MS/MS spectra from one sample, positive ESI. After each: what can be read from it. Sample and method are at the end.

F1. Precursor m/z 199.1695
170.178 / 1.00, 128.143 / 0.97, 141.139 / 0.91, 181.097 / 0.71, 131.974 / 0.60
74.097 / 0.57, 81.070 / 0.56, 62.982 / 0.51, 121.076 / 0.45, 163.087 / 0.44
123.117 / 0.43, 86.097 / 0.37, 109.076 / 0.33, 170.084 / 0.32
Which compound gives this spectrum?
Fragments with one fitting formula: 141.139 C8H17N2+, 128.143 C8H18N+, 123.117 C9H15+, 81.070 C6H9+. No confident formula. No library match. Retention time: 247 s.

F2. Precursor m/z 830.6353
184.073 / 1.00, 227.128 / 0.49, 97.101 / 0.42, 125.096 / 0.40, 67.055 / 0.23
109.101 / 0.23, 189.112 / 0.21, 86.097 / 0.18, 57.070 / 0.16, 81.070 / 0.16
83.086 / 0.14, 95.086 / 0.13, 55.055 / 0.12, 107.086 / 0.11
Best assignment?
Fragments with one fitting formula: 125.096 C8H13O+, 109.101 C8H13+, 107.086 C8H11+, 97.101 C7H13+, 95.086 C7H11+, 86.097 C5H12N+, 83.086 C6H11+, 81.070 C6H9+, 67.055 C5H7+. No confident formula. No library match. Retention time: 403 s.

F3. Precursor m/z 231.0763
73.029 / 1.00 <C3H5O2+>, 188.092 / 0.45, 217.107 / 0.34, 215.082 / 0.34, 81.034 / 0.29 <C5H5O+>
173.081 / 0.18, 187.086 / 0.15 <C11H11N2O+ loss of CO2>, 111.044 / 0.14 <C6H7O2+>, 173.071 / 0.12 <C10H9N2O+ loss of C2H2O2>, 138.055 / 0.11 <C7H8NO2+ loss of C5H3NO>
175.086 / 0.10 <C10H11N2O+ loss of C2O2>, 108.044 / 0.10 <C6H6NO+>, 155.070 / 0.10, 188.071 / 0.09 <C11H10NO2+ loss of HNCO>
Best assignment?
Best ion formula, uncertain: C12H11N2O3+. Another ion of the same compound would help confirm this. Retention time: 240 s.

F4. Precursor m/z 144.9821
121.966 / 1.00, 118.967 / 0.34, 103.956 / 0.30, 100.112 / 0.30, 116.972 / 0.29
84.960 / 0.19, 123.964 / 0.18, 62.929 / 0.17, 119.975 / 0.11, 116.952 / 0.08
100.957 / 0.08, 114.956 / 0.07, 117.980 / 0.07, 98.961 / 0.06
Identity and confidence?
Reads as inorganic or metal-containing ion. Retention time: 498 s.

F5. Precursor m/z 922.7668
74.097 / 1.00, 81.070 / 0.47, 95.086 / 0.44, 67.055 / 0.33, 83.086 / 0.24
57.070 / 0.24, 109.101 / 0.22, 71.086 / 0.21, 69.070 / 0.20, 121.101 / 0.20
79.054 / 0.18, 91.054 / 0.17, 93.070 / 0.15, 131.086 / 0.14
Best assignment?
Fragments with one fitting formula: 131.086 C10H11+, 121.101 C9H13+, 109.101 C8H13+, 95.086 C7H11+, 93.070 C7H9+, 91.054 C7H7+, 83.086 C6H11+, 81.070 C6H9+, 79.054 C6H7+, 74.097 C4H12N+, 71.086 C5H11+, 69.070 C5H9+, 67.055 C5H7+. No confident formula. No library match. Retention time: 451 s.

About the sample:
Sample origin: Homo sapiens
Instrument: Q Exactive
Study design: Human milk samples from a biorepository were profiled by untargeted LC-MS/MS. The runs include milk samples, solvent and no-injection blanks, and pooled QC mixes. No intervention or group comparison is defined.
Material: human milk
